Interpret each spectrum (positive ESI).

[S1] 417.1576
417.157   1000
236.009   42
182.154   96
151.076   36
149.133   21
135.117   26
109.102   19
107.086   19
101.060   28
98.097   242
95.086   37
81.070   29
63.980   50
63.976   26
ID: Small ions: 151.076 C9H11O2+, 149.133 C11H17+, 109.102 C8H13+, 107.086 C8H11+, 101.060 C5H9O2+, 98.097 C6H12N+, 95.086 C7H11+, 81.070 C6H9+. It comes off at 8.0 min.

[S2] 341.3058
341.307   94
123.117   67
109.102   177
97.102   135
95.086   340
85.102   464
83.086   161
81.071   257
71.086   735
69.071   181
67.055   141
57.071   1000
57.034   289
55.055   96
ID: Small ions: 123.117 C9H15+, 109.102 C8H13+, 97.102 C7H13+, 95.086 C7H11+, 85.102 C6H13+, 83.086 C6H11+, 81.071 C6H9+. It comes off at 8.0 min.

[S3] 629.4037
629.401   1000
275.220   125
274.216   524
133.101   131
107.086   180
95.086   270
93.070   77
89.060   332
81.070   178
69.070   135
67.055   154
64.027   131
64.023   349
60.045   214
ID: Small ions: 133.101 C10H13+, 107.086 C8H11+, 95.086 C7H11+, 93.070 C7H9+, 89.060 C4H9O2+, 81.070 C6H9+, 69.070 C5H9+, 67.055 C5H7+, 60.045 C2H6NO+. Commonly read as 89.060 (polyethylene glycol unit), though other structures fit. It comes off at 8.0 min.

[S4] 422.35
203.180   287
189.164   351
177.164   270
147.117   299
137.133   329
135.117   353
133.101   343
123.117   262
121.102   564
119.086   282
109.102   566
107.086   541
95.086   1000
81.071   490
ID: Small ions: 147.117 C11H15+, 137.133 C10H17+, 133.101 C10H13+, 123.117 C9H15+, 119.086 C9H11+, 109.102 C8H13+, 107.086 C8H11+, 95.086 C7H11+, 81.071 C6H9+. It comes off at 8.1 min.

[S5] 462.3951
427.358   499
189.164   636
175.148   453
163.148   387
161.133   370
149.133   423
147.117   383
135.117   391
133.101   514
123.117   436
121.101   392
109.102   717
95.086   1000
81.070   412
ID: Small ions: 163.148 C12H19+, 161.133 C12H17+, 149.133 C11H17+, 147.117 C11H15+, 133.101 C10H13+, 123.117 C9H15+, 109.102 C8H13+, 95.086 C7H11+, 81.070 C6H9+. It comes off at 8.1 min.

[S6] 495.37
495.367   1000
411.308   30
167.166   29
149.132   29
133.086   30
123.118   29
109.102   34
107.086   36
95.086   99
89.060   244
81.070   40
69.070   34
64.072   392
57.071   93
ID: Small ions: 149.132 C11H17+, 133.086 C6H13O3+, 107.086 C8H11+, 95.086 C7H11+, 89.060 C4H9O2+, 81.070 C6H9+, 69.070 C5H9+. Commonly read as 89.060 (polyethylene glycol unit), though other structures fit. It comes off at 8.1 min.

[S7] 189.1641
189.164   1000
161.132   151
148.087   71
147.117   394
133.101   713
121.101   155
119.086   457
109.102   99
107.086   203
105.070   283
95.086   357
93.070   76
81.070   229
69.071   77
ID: Possibly a dimer of the ion at 95.086. Small ions: 161.132 C12H17+, 147.117 C11H15+, 133.101 C10H13+, 119.086 C9H11+, 109.102 C8H13+, 107.086 C8H11+, 105.070 C8H9+, 95.086 C7H11+, 93.070 C7H9+, 81.070 C6H9+, 69.071 C5H9+. It comes off at 8.1 min.

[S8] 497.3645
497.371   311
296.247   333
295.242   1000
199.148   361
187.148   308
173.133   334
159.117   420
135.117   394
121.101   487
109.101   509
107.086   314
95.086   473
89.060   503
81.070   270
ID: Small ions: 173.133 C13H17+, 159.117 C12H15+, 109.101 C8H13+, 107.086 C8H11+, 95.086 C7H11+, 89.060 C4H9O2+, 81.070 C6H9+. Commonly read as 89.060 (polyethylene glycol unit), though other structures fit. It comes off at 8.1 min.

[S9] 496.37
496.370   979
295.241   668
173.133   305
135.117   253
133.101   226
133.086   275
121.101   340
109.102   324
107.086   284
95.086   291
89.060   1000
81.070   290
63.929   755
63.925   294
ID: Small ions: 173.133 C13H17+, 133.101 C10H13+, 133.086 C6H13O3+, 109.102 C8H13+, 107.086 C8H11+, 95.086 C7H11+, 89.060 C4H9O2+, 81.070 C6H9+. Commonly read as 133.086 (polyethylene glycol unit), 89.060 (polyethylene glycol unit), though other structures fit. It comes off at 8.1 min.

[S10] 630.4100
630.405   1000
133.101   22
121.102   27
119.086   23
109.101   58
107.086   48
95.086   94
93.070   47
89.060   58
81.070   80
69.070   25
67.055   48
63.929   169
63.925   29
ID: Small ions: 133.101 C10H13+, 119.086 C9H11+, 109.101 C8H13+, 107.086 C8H11+, 95.086 C7H11+, 93.070 C7H9+, 89.060 C4H9O2+, 81.070 C6H9+, 69.070 C5H9+, 67.055 C5H7+. Commonly read as 89.060 (polyethylene glycol unit), though other structures fit. It comes off at 8.1 min.

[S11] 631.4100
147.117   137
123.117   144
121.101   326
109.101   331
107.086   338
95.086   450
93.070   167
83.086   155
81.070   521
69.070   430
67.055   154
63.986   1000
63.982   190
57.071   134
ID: Small ions: 147.117 C11H15+, 123.117 C9H15+, 109.101 C8H13+, 107.086 C8H11+, 95.086 C7H11+, 93.070 C7H9+, 83.086 C6H11+, 81.070 C6H9+, 69.070 C5H9+, 67.055 C5H7+. It comes off at 8.1 min.

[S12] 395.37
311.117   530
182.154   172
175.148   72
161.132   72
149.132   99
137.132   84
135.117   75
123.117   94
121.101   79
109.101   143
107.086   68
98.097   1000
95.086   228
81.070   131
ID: Small ions: 161.132 C12H17+, 149.132 C11H17+, 137.132 C10H17+, 123.117 C9H15+, 109.101 C8H13+, 107.086 C8H11+, 98.097 C6H12N+, 95.086 C7H11+, 81.070 C6H9+. It comes off at 8.1 min.

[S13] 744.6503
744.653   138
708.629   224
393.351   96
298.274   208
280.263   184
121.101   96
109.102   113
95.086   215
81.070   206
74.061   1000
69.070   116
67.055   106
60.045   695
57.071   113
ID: Small ions: 109.102 C8H13+, 95.086 C7H11+, 81.070 C6H9+, 74.061 C3H8NO+, 69.070 C5H9+, 67.055 C5H7+. It comes off at 8.1 min.

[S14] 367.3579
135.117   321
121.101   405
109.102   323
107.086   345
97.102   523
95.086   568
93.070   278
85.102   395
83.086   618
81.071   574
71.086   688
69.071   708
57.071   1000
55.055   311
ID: Small ions: 109.102 C8H13+, 107.086 C8H11+, 97.102 C7H13+, 95.086 C7H11+, 93.070 C7H9+, 85.102 C6H13+, 83.086 C6H11+, 81.071 C6H9+. It comes off at 8.1 min.

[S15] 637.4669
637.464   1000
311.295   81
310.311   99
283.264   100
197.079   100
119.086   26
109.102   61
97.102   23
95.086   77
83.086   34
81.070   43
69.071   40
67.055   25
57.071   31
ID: Small ions: 119.086 C9H11+, 109.102 C8H13+, 97.102 C7H13+, 95.086 C7H11+, 83.086 C6H11+, 81.070 C6H9+, 69.071 C5H9+. It comes off at 8.2 min.

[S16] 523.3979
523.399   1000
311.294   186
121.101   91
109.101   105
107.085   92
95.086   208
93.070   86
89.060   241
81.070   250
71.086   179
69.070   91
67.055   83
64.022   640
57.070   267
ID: Small ions: 109.101 C8H13+, 107.085 C8H11+, 95.086 C7H11+, 93.070 C7H9+, 89.060 C4H9O2+, 81.070 C6H9+, 71.086 C5H11+, 69.070 C5H9+, 67.055 C5H7+, 57.070 C4H9+. Commonly read as 89.060 (polyethylene glycol unit), though other structures fit. It comes off at 8.2 min.

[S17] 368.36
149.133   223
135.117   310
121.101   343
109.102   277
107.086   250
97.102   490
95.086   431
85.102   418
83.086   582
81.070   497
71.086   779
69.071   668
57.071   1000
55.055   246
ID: Small ions: 149.133 C11H17+, 109.102 C8H13+, 107.086 C8H11+, 97.102 C7H13+, 95.086 C7H11+, 85.102 C6H13+, 83.086 C6H11+, 81.070 C6H9+, 71.086 C5H11+. It comes off at 8.2 min.

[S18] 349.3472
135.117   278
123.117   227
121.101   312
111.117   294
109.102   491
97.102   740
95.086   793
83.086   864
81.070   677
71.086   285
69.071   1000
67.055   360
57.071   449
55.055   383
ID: Small ions: 123.117 C9H15+, 111.117 C8H15+, 109.102 C8H13+, 97.102 C7H13+, 95.086 C7H11+, 83.086 C6H11+, 81.070 C6H9+. It comes off at 8.2 min.

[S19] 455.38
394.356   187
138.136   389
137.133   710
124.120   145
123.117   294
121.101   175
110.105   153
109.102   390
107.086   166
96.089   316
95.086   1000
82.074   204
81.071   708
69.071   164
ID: Small ions: 137.133 C10H17+, 123.117 C9H15+, 109.102 C8H13+, 107.086 C8H11+, 95.086 C7H11+, 81.071 C6H9+. It comes off at 8.2 min.

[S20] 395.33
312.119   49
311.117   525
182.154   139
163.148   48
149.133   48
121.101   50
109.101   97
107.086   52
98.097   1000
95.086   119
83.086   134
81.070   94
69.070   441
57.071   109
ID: Small ions: 109.101 C8H13+, 107.086 C8H11+, 98.097 C6H12N+, 95.086 C7H11+, 83.086 C6H11+, 81.070 C6H9+, 69.070 C5H9+. It comes off at 8.2 min.

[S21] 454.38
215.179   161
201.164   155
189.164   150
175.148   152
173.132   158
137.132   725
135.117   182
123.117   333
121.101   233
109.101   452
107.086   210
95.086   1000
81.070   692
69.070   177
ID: Small ions: 173.132 C13H17+, 137.132 C10H17+, 123.117 C9H15+, 109.101 C8H13+, 107.086 C8H11+, 95.086 C7H11+, 81.070 C6H9+, 69.070 C5H9+. It comes off at 8.2 min.

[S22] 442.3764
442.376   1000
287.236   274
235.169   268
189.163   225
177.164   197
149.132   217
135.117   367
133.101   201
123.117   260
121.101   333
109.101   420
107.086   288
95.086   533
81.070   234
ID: C30H49O2+; most likely C30H48O2 as [M+H]+. No structure assigned. Likely class: Prenol lipids. The selected precursor is its M+1 isotope peak. Estimated probability 0.85. It comes off at 8.3 min.

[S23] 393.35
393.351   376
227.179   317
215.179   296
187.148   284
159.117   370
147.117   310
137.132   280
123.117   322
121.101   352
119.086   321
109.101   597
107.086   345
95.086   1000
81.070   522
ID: Small ions: 159.117 C12H15+, 147.117 C11H15+, 137.132 C10H17+, 123.117 C9H15+, 119.086 C9H11+, 109.101 C8H13+, 107.086 C8H11+, 95.086 C7H11+, 81.070 C6H9+. It comes off at 8.3 min.

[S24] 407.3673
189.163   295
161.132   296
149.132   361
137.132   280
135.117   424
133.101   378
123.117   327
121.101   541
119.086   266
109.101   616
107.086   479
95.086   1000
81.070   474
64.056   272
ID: Small ions: 161.132 C12H17+, 149.132 C11H17+, 137.132 C10H17+, 133.101 C10H13+, 123.117 C9H15+, 119.086 C9H11+, 109.101 C8H13+, 107.086 C8H11+, 95.086 C7H11+, 81.070 C6H9+. It comes off at 8.3 min.

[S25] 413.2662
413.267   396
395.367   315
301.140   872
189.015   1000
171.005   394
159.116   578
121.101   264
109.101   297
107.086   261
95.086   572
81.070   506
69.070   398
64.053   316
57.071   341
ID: Small ions: 159.116 C12H15+, 109.101 C8H13+, 107.086 C8H11+, 95.086 C7H11+, 81.070 C6H9+, 69.070 C5H9+. It comes off at 8.3 min.

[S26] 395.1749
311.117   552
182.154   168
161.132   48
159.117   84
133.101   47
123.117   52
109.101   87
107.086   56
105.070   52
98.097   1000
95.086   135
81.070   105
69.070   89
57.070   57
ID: Small ions: 159.117 C12H15+, 123.117 C9H15+, 109.101 C8H13+, 107.086 C8H11+, 105.070 C8H9+, 98.097 C6H12N+, 95.086 C7H11+, 81.070 C6H9+, 69.070 C5H9+, 57.070 C4H9+. It comes off at 8.3 min.

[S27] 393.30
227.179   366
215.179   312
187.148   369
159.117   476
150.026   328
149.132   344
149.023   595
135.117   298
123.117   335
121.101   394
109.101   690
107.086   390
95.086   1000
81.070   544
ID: Small ions: 159.117 C12H15+, 149.132 C11H17+, 149.023 C8H5O3+, 123.117 C9H15+, 109.101 C8H13+, 107.086 C8H11+, 95.086 C7H11+, 81.070 C6H9+. Commonly read as 149.023 (phthalate), though other structures fit. It comes off at 8.3 min.

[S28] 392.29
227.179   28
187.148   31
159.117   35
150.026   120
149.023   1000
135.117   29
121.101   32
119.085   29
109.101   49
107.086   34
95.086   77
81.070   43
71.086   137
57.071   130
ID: Small ions: 149.023 C8H5O3+, 95.086 C7H11+, 71.086 C5H11+, 57.071 C4H9+. Commonly read as 149.023 (phthalate), though other structures fit. It comes off at 8.3 min.

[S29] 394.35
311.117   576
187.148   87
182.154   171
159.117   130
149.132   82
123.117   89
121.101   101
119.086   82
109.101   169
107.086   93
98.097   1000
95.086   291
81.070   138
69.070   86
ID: Small ions: 159.117 C12H15+, 149.132 C11H17+, 123.117 C9H15+, 119.086 C9H11+, 109.101 C8H13+, 107.086 C8H11+, 98.097 C6H12N+, 95.086 C7H11+, 81.070 C6H9+, 69.070 C5H9+. It comes off at 8.3 min.

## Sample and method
Organism: Euphorbiaceae
MS platform: Q-Exactive Plus
Preparation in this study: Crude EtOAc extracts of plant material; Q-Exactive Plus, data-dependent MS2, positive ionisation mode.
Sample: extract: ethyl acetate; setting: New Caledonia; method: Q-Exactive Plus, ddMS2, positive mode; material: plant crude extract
Study: New Caledonian Euphorbiaceae part1
